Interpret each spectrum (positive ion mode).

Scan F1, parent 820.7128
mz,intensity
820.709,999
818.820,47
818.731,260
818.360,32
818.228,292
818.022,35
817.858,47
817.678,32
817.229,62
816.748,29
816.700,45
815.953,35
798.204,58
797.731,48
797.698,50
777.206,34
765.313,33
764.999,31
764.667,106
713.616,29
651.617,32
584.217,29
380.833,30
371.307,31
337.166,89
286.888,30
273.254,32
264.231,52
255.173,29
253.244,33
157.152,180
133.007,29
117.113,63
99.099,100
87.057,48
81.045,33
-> Low-mass fragments fit 117.113 C4H13N4+, 81.045 C4H5N2+. RT 577 s.

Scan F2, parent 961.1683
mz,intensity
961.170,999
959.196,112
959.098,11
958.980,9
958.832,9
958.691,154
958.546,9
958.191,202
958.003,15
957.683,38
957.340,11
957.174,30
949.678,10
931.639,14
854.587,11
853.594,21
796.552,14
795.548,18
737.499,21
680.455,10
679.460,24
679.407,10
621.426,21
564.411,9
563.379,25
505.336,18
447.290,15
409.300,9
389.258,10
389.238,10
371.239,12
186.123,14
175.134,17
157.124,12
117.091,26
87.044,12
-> Low-mass fragments fit 117.091 C6H13O2+, 87.044 C4H7O2+. RT 584 s.

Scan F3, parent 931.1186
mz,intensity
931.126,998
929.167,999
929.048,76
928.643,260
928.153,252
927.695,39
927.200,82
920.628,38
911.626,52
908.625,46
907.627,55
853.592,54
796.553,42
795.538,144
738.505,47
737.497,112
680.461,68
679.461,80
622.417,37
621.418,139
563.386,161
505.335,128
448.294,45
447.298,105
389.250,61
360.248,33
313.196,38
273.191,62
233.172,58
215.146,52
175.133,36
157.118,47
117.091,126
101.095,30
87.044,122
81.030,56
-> Low-mass fragments fit 117.091 C6H13O2+, 87.044 C4H7O2+. RT 578 s.

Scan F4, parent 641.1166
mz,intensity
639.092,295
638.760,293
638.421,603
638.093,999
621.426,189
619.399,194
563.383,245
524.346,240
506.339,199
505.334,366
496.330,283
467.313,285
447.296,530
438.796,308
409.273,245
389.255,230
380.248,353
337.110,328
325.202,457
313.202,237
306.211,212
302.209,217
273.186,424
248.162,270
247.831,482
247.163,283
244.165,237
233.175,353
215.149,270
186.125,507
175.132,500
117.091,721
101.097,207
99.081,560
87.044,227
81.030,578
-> Ion formula probably C30H25O16+. A better scan would help confirm this. Some main peaks are unassigned, so the spectrum may be mixed. RT 585 s.

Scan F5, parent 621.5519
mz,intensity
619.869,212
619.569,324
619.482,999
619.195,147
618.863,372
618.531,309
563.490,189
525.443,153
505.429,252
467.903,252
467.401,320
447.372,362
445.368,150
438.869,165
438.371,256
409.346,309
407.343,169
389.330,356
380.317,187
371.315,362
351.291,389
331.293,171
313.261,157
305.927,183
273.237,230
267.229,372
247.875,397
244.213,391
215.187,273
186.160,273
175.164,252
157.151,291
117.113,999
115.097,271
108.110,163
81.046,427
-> Low-mass fragments fit 117.113 C4H13N4+, 115.097 C4H11N4+. RT 573 s.

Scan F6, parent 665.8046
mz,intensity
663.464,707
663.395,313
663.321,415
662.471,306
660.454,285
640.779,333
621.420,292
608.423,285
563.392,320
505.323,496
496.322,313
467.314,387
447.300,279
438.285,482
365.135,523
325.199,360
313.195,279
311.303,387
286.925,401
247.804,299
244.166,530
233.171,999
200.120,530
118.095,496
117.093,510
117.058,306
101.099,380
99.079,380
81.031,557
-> Reads as inorganic or metal-containing ion. A better scan would help confirm this. RT 594 s.

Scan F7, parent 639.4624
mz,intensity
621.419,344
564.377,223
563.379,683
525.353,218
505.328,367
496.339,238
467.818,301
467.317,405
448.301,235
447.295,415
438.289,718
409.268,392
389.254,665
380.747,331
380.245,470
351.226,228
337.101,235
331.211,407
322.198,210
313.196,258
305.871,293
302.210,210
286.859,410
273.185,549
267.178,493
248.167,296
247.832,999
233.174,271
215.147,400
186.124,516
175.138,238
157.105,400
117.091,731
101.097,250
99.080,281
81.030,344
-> Low-mass fragments fit 101.097 C6H13O+, 99.080 C6H11O+. RT 589 s.

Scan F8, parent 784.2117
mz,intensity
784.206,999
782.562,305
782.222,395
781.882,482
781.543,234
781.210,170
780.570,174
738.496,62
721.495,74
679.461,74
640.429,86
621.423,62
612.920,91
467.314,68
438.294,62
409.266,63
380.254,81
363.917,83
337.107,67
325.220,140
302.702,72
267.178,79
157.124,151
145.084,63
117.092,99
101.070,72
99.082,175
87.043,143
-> Low-mass fragments fit 101.070 C4H9N2O+, 87.043 C4H7O2+. RT 586 s.

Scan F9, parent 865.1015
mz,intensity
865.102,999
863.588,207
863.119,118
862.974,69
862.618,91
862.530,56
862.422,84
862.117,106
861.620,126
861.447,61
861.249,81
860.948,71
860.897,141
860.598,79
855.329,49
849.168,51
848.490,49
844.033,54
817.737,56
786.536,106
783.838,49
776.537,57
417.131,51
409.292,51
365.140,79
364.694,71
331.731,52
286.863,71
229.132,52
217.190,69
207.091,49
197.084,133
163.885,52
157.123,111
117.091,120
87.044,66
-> Low-mass fragments fit 157.123 C9H17O2+, 117.091 C6H13O2+, 87.044 C4H7O2+. RT 590 s.

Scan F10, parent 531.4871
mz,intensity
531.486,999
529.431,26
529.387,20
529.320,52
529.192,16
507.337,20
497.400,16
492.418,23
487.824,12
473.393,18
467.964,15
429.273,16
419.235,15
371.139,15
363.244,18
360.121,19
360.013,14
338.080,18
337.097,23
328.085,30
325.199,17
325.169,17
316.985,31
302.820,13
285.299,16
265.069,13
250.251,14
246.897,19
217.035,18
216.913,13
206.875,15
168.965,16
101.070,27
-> Ion formula probably C32H64N2NaO2+. This ion alone may not settle the call. RT 581 s.

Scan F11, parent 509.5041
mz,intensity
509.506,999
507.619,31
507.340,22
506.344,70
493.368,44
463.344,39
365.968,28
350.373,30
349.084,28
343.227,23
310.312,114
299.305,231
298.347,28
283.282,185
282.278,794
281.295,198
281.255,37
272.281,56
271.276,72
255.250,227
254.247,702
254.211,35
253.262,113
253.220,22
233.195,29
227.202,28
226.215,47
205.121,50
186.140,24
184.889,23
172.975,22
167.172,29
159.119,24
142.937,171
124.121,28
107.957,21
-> Tentatively N-[2-(tetradecanoylamino)ethyl]hexadecanamide, CCCCCCCCCCCCCCCC(=O)NCCNC(=O)CCCCCCCCCCCCC or a related isomer (C32H64N2O2, [M+H]+). A better scan would help confirm this. RT 581 s.
Possible structures for C32H64N2O2 [M+H]+ (probability): 62% N-[2-(tetradecanoylamino)ethyl]hexadecanamide, CCCCCCCCCCCCCCCC(=O)NCCNC(=O)CCCCCCCCCCCCC; 38% other
Peak formulas, by exact mass: 254.211: C15H28NO2+; 254.247: C16H32NO+; 281.295: C18H37N2+; 282.278: C18H36NO+; 299.305: C18H39N2O+; 509.506: precursor

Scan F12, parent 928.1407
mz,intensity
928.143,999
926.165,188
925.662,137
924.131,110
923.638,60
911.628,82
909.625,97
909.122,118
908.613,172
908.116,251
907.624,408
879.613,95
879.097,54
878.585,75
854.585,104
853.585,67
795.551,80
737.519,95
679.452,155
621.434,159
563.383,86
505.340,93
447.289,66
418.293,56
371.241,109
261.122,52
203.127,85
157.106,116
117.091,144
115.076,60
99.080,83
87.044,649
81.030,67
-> Low-mass fragments fit 117.091 C6H13O2+, 87.044 C4H7O2+. RT 581 s.

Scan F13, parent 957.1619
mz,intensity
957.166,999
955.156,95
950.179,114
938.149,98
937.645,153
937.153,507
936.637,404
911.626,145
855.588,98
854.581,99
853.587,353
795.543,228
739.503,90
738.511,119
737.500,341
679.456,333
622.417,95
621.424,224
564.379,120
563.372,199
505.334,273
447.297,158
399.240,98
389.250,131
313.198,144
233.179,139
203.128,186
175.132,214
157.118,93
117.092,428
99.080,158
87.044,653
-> Losses from the precursor: HF to 937.153. Low-mass fragments fit 87.044 C4H7O2+. RT 593 s.

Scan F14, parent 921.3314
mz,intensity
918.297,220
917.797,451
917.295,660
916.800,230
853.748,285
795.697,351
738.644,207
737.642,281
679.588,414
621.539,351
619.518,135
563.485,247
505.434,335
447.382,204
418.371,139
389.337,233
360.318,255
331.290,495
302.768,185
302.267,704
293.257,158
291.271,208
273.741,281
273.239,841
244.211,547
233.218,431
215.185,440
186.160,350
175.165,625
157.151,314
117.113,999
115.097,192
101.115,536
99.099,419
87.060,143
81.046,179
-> Low-mass fragments fit 117.113 C4H13N4+, 115.097 C4H11N4+. RT 573 s.

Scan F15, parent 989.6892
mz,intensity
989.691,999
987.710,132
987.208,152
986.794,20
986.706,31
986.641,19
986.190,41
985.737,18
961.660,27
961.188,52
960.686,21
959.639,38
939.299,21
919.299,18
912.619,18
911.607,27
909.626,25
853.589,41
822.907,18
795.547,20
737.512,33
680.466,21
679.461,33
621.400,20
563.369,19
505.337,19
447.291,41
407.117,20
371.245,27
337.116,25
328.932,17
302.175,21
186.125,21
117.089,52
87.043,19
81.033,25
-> Losses from the precursor: C2H4 to 961.660. Low-mass fragments fit 87.043 C4H7O2+. RT 595 s.

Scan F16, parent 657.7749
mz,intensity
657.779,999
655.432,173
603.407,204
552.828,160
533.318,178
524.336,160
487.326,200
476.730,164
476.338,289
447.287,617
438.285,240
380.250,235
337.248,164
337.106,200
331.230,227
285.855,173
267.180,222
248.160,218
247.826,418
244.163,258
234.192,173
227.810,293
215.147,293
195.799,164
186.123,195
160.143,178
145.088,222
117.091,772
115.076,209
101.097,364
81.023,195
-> Low-mass fragments fit 117.091 C6H13O2+, 115.076 C6H11O2+. RT 596 s.

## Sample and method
Source: Homo sapiens
Mass spectrometer: maXis
Material: feces
Project: Danone fermentation study
Tags: fecal, fermentation, fermented foods
Accession: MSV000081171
